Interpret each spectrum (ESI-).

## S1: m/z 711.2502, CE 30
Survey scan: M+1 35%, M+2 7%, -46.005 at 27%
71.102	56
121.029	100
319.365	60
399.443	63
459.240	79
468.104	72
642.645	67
Best ion formula, uncertain: C33H43O17-. This scan alone may not settle the call. Some main peaks are unassigned, so the spectrum may be mixed. Retention time: 702 s.

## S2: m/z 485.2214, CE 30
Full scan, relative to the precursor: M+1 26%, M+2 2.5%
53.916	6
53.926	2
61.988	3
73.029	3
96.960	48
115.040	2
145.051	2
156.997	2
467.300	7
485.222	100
C24H37O8S-; most likely C24H38O8S as [M-H]-. No structure assigned. Likely class: Steroids and steroid derivatives. This scan alone may not settle the call. Confidence 0.76. Retention time: 704 s.
Assigned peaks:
  73.029 C3H5O2-
  96.960 HO4S-
  115.040 C5H7O3-
  145.051 C6H9O4-
  485.222 C24H37O8S- precursor
Possible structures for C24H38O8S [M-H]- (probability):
  0.16 CC(CCC(=O)O)C1CCC2C3C(OS(=O)(=O)O)CC4CC(=O)CCC4(C)C3CC(O)C12C
  0.03 CC(CCC(=O)O)C1CCC2C3C(O)CC4CC(OS(=O)(=O)O)CCC4(C)C3CC(=O)C12C (in silico)
  0.81 none of these

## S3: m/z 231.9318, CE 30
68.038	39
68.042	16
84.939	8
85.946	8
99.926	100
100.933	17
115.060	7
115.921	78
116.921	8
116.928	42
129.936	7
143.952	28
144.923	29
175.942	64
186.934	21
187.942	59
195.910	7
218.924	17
Likely inorganic or metal-containing ion. Confidence 0.80. Retention time: 711 s.

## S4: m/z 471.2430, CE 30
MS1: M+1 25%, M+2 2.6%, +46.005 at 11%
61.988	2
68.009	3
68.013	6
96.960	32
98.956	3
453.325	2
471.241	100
C24H39O7S-; most likely C24H40O7S as [M-H]-. No structure assigned. This scan alone may not settle the call. Confidence 0.79. Retention time: 712 s.
Assigned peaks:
  96.960 HO4S-
  471.241 C24H39O7S- precursor
Possible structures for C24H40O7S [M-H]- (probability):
  0.23 Ursodeoxycholic acid 3-sulfate, CC(CCC(=O)O)C1CCC2C3C(O)CC4CC(OS(=O)(=O)O)CCC4(C)C3CCC12C
  0.10 CC(CCC(=O)O)C1CCC2C3CCC4CC(O)(OS(=O)(=O)O)CCC4(C)C3CCC12C
  0.06 Chenodeoxycholic acid sulfate, CC(CCC(=O)O)C1CCC2C3C(OS(=O)(=O)O)CC4CC(O)CCC4(C)C3CCC12C
  0.05 3-Ketopetromyzonol sulfate, CC(CCCOS(=O)(=O)O)C1CCC2C3C(O)CC4CC(=O)CCC4(C)C3CC(O)C12C
  0.05 deoxycholic acid sulfate, CC(CCC(=O)OS(=O)(=O)O)C1CCC2C3C(O)CC4CCCCC4(C)C3CC(O)C12C
  0.51 none of these

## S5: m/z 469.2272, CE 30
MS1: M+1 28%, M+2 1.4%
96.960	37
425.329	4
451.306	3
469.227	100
Best ion formula, uncertain: C24H37O7S-. Likely class: Steroids and steroid derivatives. This scan alone may not settle the call. Confidence 0.69. Retention time: 712 s.
Assigned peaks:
  96.960 HO4S-
  469.227 C24H37O7S- precursor

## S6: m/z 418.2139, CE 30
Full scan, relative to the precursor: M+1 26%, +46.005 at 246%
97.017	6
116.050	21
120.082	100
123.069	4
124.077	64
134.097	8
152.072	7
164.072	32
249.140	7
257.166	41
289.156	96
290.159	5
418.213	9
C25H28N3O3-; most likely C25H29N3O3 as [M-H]-. No structure assigned. Confidence 0.86. Retention time: 712 s.
Assigned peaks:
  116.050 C8H6N-
  120.082 C8H10N-
  124.077 C7H10NO-
  134.097 C9H12N-
  152.072 C8H10NO2-
  164.072 C9H10NO2-
  249.140 C17H17N2-
  257.166 C16H21N2O-
  289.156 C16H21N2O3-
  418.213 C25H28N3O3- precursor

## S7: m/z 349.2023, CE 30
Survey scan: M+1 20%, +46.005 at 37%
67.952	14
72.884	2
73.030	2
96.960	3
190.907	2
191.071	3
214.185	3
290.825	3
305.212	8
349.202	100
Best ion formula, uncertain: C20H29O5-. Retention time: 714 s.

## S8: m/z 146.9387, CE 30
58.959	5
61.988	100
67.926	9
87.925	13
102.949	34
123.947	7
Likely inorganic or metal-containing ion. This scan alone may not settle the call. Confidence 0.78. The spectrum may be mixed. Retention time: 715 s.

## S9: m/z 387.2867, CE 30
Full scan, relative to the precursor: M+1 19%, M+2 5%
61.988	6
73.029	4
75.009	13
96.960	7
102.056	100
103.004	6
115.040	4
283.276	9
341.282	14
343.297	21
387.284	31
Best ion formula, uncertain: C20H39N2O5-. Confidence 0.66. Retention time: 718 s.
Assigned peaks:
  73.029 C3H5O2-
  75.009 C2H3O3-
  102.056 C4H8NO2-
  103.004 C3H3O4-
  115.040 C5H7O3-
  283.276 C17H35N2O-
  341.282 C19H37N2O3- (loss of CH2O2)
  343.297 C19H39N2O3- (loss of CO2)
  387.284 C20H39N2O5- precursor

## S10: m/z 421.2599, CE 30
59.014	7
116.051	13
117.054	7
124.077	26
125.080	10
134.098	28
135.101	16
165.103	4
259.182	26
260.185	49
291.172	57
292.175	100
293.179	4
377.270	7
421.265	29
Best ion formula, uncertain: C24H37O6-. Another ion of the same compound would help confirm this. Some main peaks are unassigned, so the spectrum may be mixed. The spectrum may be mixed. Retention time: 718 s.

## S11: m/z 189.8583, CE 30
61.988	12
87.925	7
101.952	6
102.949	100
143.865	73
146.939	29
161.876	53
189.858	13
Likely inorganic or metal-containing ion. Confidence 0.80. Retention time: 719 s.

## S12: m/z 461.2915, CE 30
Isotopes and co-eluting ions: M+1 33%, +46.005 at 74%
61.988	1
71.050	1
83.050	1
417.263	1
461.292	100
Best ion formula, uncertain: C27H41O6-. Confidence 0.52. Retention time: 720 s.
Assigned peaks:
  71.050 C4H7O-
  83.050 C5H7O-
  417.263 C25H37O5- (loss of C2H4O)
  461.292 C27H41O6- precursor

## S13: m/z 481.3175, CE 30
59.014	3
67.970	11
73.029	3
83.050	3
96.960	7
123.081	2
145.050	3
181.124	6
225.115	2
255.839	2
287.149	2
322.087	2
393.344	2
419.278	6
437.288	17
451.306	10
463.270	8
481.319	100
Best ion formula, uncertain: C27H45O7-. The spectrum may be mixed. Retention time: 721 s.

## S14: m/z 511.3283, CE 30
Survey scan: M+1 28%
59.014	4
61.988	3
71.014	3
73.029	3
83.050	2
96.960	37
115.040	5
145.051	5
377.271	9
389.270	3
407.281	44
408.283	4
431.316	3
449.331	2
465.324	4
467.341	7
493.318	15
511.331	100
Best ion formula, uncertain: C28H47O8-. This scan alone may not settle the call. Confidence 0.72. Retention time: 722 s.
Assigned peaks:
  59.014 C2H3O2-
  71.014 C3H3O2-
  73.029 C3H5O2-
  83.050 C5H7O-
  115.040 C5H7O3-
  145.051 C6H9O4-
  377.271 C23H37O4-
  389.270 C24H37O4-
  407.281 C24H39O5-
  431.316 C27H43O4- (loss of CH4O4)
  465.324 C27H45O6- (loss of CH2O2)
  493.318 C28H45O7- (loss of H2O)
  511.331 C28H47O8- precursor

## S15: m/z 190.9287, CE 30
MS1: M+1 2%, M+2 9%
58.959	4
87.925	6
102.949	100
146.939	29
Likely inorganic or metal-containing ion. Confidence 0.80. Retention time: 722 s.

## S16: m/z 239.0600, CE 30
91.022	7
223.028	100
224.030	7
Candidate ion formulas, none certain: C8H15O6S- (score 0.80, explains 59%). Assuming C8H15O6S-: fragment formulas: 223.028 C7H11O6S-, 91.022 C3H7OS-. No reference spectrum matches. Retention time: 723 s.

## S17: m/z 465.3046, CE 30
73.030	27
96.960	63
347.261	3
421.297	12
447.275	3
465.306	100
[M-H]- of C27H46O4S; probably cholesterol sulfate, CC(C)CCCC(C)C1CCC2C3CC=C4CC(OS(=O)(=O)O)CCC4(C)C3CCC12C or a near isomer. Likely class: Steroids and steroid derivatives. Confidence 0.78. The spectrum may be mixed. Retention time: 724 s.
Assigned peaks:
  73.030 C3H5O2-
  96.960 HO4S-
  347.261 C19H39O3S-
  465.306 C27H45O4S- precursor
Possible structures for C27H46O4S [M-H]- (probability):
  0.40 cholesterol sulfate, CC(C)CCCC(C)C1CCC2C3CC=C4CC(OS(=O)(=O)O)CCC4(C)C3CCC12C
  0.04 CC(CCC(C)(C)C)C1CCC2C3CC=C4CC(OS(=O)(=O)O)CCC4(C)C3CCC12C
  0.03 CC(C)CCCC(C)C1CC2C3CC=C4CC(OS(=O)(=O)O)CCC4(C)C3CCC2(C)C1
  0.03 CC(C)CCCC(C)C1CCC2C3CC=C4CCCC(OS(=O)(=O)O)C4(C)C3CCC12C
  0.50 none of these

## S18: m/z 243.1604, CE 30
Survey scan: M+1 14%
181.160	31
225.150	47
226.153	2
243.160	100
[M-H]- of C13H24O4; probably Brassylic acid, O=C(O)CCCCCCCCCCCC(=O)O or a near isomer. Likely class: Fatty Acyls. Confidence 0.86. Retention time: 724 s.
Assigned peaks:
  181.160 C12H21O- (loss of CH2O3)
  225.150 C13H21O3- (loss of H2O)
  243.160 C13H23O4- precursor
Possible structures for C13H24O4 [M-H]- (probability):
  0.86 Brassylic acid, O=C(O)CCCCCCCCCCCC(=O)O
  0.14 none of these

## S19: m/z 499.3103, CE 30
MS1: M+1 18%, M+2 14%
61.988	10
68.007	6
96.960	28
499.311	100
Best ion formula, uncertain: C27H47O6S-. Likely class: Steroids and steroid derivatives. Confidence 0.56. Retention time: 725 s.
Assigned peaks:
  96.960 HO4S-
  499.311 C27H47O6S- precursor

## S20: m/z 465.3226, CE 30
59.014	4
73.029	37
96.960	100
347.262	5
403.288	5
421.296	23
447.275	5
Best ion formula, uncertain: C27H45O6-. The spectrum may be mixed. Retention time: 725 s.

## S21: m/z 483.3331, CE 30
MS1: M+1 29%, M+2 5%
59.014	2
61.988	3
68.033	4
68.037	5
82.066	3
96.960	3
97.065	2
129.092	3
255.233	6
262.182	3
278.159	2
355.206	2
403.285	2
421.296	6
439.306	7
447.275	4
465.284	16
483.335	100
Best ion formula, uncertain: C27H47O7-. This scan alone may not settle the call. Retention time: 727 s.

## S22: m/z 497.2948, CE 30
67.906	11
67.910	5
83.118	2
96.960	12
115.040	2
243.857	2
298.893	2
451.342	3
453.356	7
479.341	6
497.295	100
Best ion formula, uncertain: C27H45O6S-. This scan alone may not settle the call. The spectrum may be mixed. Retention time: 732 s.

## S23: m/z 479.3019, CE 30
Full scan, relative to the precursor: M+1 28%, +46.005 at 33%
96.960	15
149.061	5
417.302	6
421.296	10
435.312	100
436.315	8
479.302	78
Best ion formula, uncertain: C27H43O7-. Likely class: Steroids and steroid derivatives. Confidence 0.71. Retention time: 735 s.
Assigned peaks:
  149.061 C9H9O2-
  417.302 C26H41O4- (loss of CH2O3)
  421.296 C25H41O5- (loss of C2H2O2)
  435.312 C26H43O5- (loss of CO2)
  479.302 C27H43O7- precursor

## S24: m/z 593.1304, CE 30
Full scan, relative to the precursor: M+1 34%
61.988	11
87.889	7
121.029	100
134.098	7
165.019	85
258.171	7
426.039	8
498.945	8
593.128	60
Best ion formula, uncertain: C30H25O13-. Confidence 0.68. Retention time: 735 s.
Assigned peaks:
  121.029 C7H5O2-
  165.019 C8H5O4-
  593.128 C30H25O13- precursor

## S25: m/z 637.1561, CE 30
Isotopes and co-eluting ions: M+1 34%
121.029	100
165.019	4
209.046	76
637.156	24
[M-H]- of C32H30O14; best candidate, uncertain: O=C(OCCO)c1ccc(C(=O)OCCOC(=O)c2ccc(C(=O)OCCOC(=O)c3ccc(C(=O)OCCO)cc3)cc2)cc1. Confidence 0.68. Retention time: 737 s.
Assigned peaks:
  121.029 C7H5O2-
  165.019 C8H5O4-
  209.046 C10H9O5-
  637.156 C32H29O14- precursor
Possible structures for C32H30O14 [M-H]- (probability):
  0.68 O=C(OCCO)c1ccc(C(=O)OCCOC(=O)c2ccc(C(=O)OCCOC(=O)c3ccc(C(=O)OCCO)cc3)cc2)cc1
  0.05 O=C(OCCO)c1cccc(C(=O)OCCOC(=O)c2ccc(C(=O)OCCOC(=O)c3cccc(C(=O)OCCO)c3)cc2)c1
  0.27 none of these

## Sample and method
Mass spectrometer: Thermo Scientific Q Exactive Plus
